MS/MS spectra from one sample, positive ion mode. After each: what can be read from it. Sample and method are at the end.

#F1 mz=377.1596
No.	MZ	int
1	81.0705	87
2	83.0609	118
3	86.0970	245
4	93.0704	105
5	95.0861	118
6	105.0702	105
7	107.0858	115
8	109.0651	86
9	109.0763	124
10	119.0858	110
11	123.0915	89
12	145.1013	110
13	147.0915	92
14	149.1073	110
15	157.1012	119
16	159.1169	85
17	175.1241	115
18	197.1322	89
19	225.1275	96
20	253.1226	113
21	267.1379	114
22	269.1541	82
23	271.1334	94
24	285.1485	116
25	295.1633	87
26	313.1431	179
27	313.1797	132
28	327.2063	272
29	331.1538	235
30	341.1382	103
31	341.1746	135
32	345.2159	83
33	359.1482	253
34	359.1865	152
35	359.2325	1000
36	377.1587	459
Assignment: Fragments with one fitting formula: 159.1169 C12H15+, 119.0858 C9H11+, 109.0763 C6H9N2+, 109.0651 C7H9O+, 107.0858 C8H11+, 105.0702 C8H9+, 95.0861 C7H11+, 93.0704 C7H9+, 86.0970 C5H12N+, 83.0609 C4H7N2+, 81.0705 C6H9+. RT = 6.4 min

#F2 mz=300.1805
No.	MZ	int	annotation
1	81.0705	122	C6H9+
2	95.0860	82	C7H11+
3	97.0652	69	C6H9O+
4	107.0859	104	C8H11+
5	111.0808	52	C7H11O+
6	112.1124	37
7	113.0600	94	C6H9O2+
8	113.0964	124	C7H13O+
9	119.0858	31
10	123.0806	59	C8H11O+
11	125.0963	55	C8H13O+
12	129.0548	45	C6H9O3+
13	129.1388	31
14	135.1169	37
15	137.0962	46	C9H13O+
16	139.0390	40
17	146.1652	31
18	153.0909	55	C9H13O2+
19	155.1066	429	C9H15O2+
20	163.1117	37
21	165.0912	45	C10H13O2+
22	177.1274	44	C12H17O+
23	179.1068	39
24	181.0859	229	C10H13O3+
25	181.1219	90
26	189.0907	31
27	195.1379	37
28	205.1223	84	C13H17O2+
29	207.1015	101	C12H15O3+
30	219.1380	52	C14H19O2+
31	223.1328	379	C13H19O3+
32	225.1121	249	C12H17O4+
33	229.2276	41
34	247.1329	81	C15H19O3+
35	265.1433	424
36	283.1538	1000
Assignment: Likely formula C15H22O5 ([M+NH4]+, ion C15H26NO5+). RT = 6.5 min

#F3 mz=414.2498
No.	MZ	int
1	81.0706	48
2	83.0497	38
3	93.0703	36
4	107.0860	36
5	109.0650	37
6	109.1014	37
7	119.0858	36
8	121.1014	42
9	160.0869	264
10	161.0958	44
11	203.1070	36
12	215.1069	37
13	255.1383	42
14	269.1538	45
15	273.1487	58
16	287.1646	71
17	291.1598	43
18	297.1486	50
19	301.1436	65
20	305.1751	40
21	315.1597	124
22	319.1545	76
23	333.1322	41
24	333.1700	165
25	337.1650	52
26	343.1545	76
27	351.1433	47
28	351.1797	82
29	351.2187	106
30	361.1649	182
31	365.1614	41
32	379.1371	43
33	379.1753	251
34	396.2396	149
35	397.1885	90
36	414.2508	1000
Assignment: Fragments with one fitting formula: 119.0858 C9H11+, 109.1014 C8H13+, 109.0650 C7H9O+, 107.0860 C8H11+, 93.0703 C7H9+, 83.0497 C5H7O+, 81.0706 C6H9+. RT = 6.5 min

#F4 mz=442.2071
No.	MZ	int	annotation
1	81.0706	215	C6H9+
2	93.0704	185	C7H9+
3	95.0859	190	C7H11+
4	107.0859	252	C8H11+
5	119.0859	199	C9H11+
6	121.1013	208
7	123.0807	233	C8H11O+
8	133.1015	216
9	161.0960	214	C11H13O+
10	173.0957	201
11	189.0909	194	C12H13O2+
12	229.1225	185	C15H17O2+
13	259.1333	182	C16H19O3+
14	269.1541	187	C18H21O2+
15	273.1488	182	C17H21O3+
16	283.1328	198	C18H19O3+
17	297.1485	287
18	301.1434	274
19	315.1595	272	C19H23O4+
20	319.1540	227
21	329.1391	219	C19H21O5+
22	333.1703	228	C19H25O5+
23	343.1538	494
24	343.1908	285
25	347.1487	324
26	361.1640	609
27	361.2021	280
28	365.1601	323	C19H25O7+
29	371.1449	284
30	371.1904	267
31	379.1761	481	C20H27O7+
32	389.1588	608
33	389.1971	436
34	407.1664	1000
35	407.2099	330
36	425.1819	449	C21H29O9+
Assignment: Likely formula C21H28O9 ([M+NH4]+, ion C21H32NO9+). RT = 6.4 min

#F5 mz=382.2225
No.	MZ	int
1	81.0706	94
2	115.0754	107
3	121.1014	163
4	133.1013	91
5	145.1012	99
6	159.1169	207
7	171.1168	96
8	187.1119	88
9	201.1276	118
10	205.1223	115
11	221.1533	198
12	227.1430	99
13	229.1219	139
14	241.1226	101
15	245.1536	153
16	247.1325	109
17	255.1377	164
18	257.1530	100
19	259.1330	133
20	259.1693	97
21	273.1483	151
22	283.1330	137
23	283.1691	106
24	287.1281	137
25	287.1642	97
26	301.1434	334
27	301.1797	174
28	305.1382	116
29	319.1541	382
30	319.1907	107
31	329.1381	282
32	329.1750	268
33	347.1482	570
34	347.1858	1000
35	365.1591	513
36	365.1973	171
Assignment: Likely formula C20H28O6 ([M+NH4]+, ion C20H32NO6+). RT = 6.5 min

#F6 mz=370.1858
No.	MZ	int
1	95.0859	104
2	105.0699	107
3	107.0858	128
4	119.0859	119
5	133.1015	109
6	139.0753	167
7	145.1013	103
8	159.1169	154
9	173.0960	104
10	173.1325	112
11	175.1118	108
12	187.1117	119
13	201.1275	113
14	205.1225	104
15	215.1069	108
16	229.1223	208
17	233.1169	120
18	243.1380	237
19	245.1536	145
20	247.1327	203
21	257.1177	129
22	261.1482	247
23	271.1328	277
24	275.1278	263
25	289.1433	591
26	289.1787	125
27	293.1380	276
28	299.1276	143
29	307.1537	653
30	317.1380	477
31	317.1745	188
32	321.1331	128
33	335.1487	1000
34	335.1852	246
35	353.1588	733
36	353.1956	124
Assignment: Likely formula C18H24O7 ([M+NH4]+, ion C18H28NO7+). RT = 6.3 min

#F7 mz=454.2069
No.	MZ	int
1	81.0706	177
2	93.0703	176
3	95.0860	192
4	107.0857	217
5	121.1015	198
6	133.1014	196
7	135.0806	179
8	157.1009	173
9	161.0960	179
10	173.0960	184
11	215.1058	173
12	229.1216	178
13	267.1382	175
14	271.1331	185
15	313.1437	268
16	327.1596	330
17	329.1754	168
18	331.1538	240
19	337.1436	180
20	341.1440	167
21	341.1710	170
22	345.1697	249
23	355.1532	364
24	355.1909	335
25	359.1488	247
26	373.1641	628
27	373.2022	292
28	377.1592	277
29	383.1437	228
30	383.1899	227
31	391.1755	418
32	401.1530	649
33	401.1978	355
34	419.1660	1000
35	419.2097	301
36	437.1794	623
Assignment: Likely formula C22H28O9 ([M+NH4]+, ion C22H32NO9+). RT = 6.3 min

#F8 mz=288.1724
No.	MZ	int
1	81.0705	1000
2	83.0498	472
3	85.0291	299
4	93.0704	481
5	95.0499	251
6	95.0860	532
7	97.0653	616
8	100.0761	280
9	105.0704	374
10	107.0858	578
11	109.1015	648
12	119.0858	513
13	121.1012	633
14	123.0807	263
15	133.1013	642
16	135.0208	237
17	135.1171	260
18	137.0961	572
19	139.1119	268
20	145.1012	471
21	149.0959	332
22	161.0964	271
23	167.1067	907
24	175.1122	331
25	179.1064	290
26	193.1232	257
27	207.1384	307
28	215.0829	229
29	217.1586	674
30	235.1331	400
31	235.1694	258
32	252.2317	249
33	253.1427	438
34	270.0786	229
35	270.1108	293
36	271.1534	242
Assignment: Fragments with one fitting formula: 139.1119 C9H15O+, 137.0961 C9H13O+, 135.1171 C10H15+, 123.0807 C8H11O+, 119.0858 C9H11+, 109.1015 C8H13+, 107.0858 C8H11+, 105.0704 C8H9+, 100.0761 C5H10NO+, 97.0653 C6H9O+, 95.0860 C7H11+, 95.0499 C6H7O+, 93.0704 C7H9+, 85.0291 C4H5O2+, 83.0498 C5H7O+, 81.0705 C6H9+. RT = 6.3 min

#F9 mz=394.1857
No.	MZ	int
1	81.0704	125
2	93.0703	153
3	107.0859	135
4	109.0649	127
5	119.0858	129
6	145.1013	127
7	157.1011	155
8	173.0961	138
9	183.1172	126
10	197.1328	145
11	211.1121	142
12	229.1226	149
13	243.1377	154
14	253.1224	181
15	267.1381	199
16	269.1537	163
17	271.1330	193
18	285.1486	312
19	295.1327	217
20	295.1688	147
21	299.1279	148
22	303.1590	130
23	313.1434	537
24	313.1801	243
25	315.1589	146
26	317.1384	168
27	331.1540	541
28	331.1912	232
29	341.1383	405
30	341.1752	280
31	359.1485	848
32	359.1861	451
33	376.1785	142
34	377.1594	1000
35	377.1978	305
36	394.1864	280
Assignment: Likely formula C20H24O7 ([M+NH4]+, ion C20H28NO7+). RT = 6.6 min

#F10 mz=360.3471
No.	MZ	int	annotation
1	81.0705	358	C6H9+
2	83.0861	110	C6H11+
3	93.0706	150	C7H9+
4	95.0495	102	C6H7O+
5	95.0859	304	C7H11+
6	107.0859	167	C8H11+
7	109.0652	114	C7H9O+
8	109.1016	212	C8H13+
9	119.0858	203	C9H11+
10	121.1015	134
11	133.1012	117
12	135.1170	113	C10H15+
13	145.1015	130
14	149.0597	104
15	159.1166	142
16	161.0964	106
17	191.1069	117
18	219.1380	115
19	221.0365	853
20	229.1234	103
21	233.1181	110
22	247.1336	116
23	261.1485	121
24	279.1600	146
25	283.1535	145
26	294.3160	138	C20H40N+
27	297.1354	116
28	307.1535	197
29	314.1768	132
30	324.3264	1000	C21H42NO+
31	325.1278	113
32	325.1652	177
33	342.1359	113
34	342.1722	244
35	342.3369	597	C21H44NO2+
36	360.3466	632	precursor
Assignment: Likely formula C21H45NO3 ([M+H]+, ion C21H46NO3+). RT = 6.4 min

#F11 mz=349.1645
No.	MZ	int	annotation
1	81.0705	187	C6H9+
2	93.0704	213	C7H9+
3	105.0702	187	C8H9+
4	107.0858	191	C8H11+
5	119.0856	214	C9H11+
6	123.0806	238	C8H11O+
7	145.1012	228
8	157.1012	258	C12H13+
9	159.1169	229	C12H15+
10	161.0961	196	C11H13O+
11	171.1168	272	C13H15+
12	173.0961	216	C12H13O+
13	183.1168	209	C14H15+
14	187.1118	243	C13H15O+
15	197.1325	241	C15H17+
16	199.1121	238	C14H15O+
17	201.0911	209	C13H13O2+
18	211.1123	210	C15H15O+
19	215.1069	199	C14H15O2+
20	215.1427	214
21	225.1272	283	C16H17O+
22	229.1222	276	C15H17O2+
23	239.1435	251	C17H19O+
24	243.1378	346	C16H19O2+
25	257.1535	439	C17H21O2+
26	267.1385	261	C18H19O2+
27	271.1335	310	C17H19O3+
28	285.1132	238	C17H17O4+
29	285.1491	664	C18H21O3+
30	289.1442	285	C17H21O4+
31	303.1225	193
32	303.1597	483	C18H23O4+
33	313.1439	404	C19H21O4+
34	331.1170	574
35	331.1550	810	C19H23O5+
36	349.1654	1000	precursor
Assignment: Likely formula C19H24O6 ([M+H]+, ion C19H25O6+). RT = 6.3 min

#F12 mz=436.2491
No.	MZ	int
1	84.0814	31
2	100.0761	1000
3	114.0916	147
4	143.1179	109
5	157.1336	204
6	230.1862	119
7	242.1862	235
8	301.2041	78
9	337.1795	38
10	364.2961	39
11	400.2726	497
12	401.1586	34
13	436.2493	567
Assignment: Fragments with one fitting formula: 114.0916 C6H12NO+, 100.0761 C5H10NO+. RT = 6.6 min

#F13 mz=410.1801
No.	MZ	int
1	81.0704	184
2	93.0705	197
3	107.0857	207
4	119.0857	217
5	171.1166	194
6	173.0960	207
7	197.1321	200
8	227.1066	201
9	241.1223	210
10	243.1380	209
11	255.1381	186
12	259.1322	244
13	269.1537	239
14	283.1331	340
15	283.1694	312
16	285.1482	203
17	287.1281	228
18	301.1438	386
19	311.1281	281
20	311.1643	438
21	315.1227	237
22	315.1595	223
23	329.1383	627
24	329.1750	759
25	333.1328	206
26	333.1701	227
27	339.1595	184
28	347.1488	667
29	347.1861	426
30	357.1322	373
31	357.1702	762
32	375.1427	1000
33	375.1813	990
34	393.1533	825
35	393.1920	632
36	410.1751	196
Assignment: Likely formula C20H24O8 ([M+NH4]+, ion C20H28NO8+). RT = 6.4 min

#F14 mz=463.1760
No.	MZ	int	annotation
1	84.0813	38
2	86.0606	63	C4H8NO+
3	86.0970	563	C5H12N+
4	128.0622	37
5	128.1071	1000	C7H14NO+
6	129.0700	85	C10H9+
7	143.0856	153	C11H11+
8	147.0805	40
9	159.1492	875	C8H19N2O+
10	161.0960	35
11	165.0463	99	C10H10Cl+
12	189.0910	85	C12H13O2+
13	419.1862	742
Assignment: Best ion formula, uncertain: C21H33Cl2N2O5+. RT = 6.3 min

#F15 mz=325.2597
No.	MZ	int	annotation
1	81.0704	87	C6H9+
2	83.0497	29	C5H7O+
3	93.0704	25	C7H9+
4	95.0859	22	C7H11+
5	105.0702	24	C8H9+
6	107.0859	27	C8H11+
7	109.0652	24	C7H9O+
8	119.0857	23	C9H11+
9	121.1013	32
10	122.0967	27	C8H12N+
11	133.1013	32
12	135.0806	20	C9H11O+
13	138.1276	26	C9H16N+
14	150.1277	133	C10H16N+
15	151.1116	42	C10H15O+
16	159.1169	24	C12H15+
17	168.1382	125	C10H18NO+
18	173.1322	23	C13H17+
19	193.1342	36	C11H17N2O+
20	201.1276	21
21	210.1600	311	C11H20N3O+
22	212.1756	48	C11H22N3O+
23	224.1760	30	C12H22N3O+
24	233.1532	24
25	243.1374	30
26	247.1333	28
27	248.2006	41	C14H24N4+•
28	261.1485	44
29	265.2273	104
30	266.2113	105	C14H26N4O+•
31	289.1433	37
32	291.2065	33
33	307.1538	48
34	308.1565	25
35	308.2328	130
36	325.2596	1000	precursor
Assignment: Best ion formula, uncertain: C17H33N4O2+. RT = 6.5 min

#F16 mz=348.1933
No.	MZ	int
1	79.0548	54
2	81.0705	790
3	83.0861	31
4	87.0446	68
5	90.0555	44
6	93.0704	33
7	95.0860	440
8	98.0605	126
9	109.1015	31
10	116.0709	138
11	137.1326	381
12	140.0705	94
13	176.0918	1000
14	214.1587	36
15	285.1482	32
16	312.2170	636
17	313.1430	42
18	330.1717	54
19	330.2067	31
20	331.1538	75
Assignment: Mass differences fit HCl to 312.2170. Fragments with one fitting formula: 137.1326 C10H17+, 116.0709 C5H10NO2+, 98.0605 C5H8NO+, 95.0860 C7H11+, 87.0446 C4H7O2+, 81.0705 C6H9+, 79.0548 C6H7+. RT = 6.4 min

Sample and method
Source given for the study: environmental samples
MS platform: Q Exactive
Preparation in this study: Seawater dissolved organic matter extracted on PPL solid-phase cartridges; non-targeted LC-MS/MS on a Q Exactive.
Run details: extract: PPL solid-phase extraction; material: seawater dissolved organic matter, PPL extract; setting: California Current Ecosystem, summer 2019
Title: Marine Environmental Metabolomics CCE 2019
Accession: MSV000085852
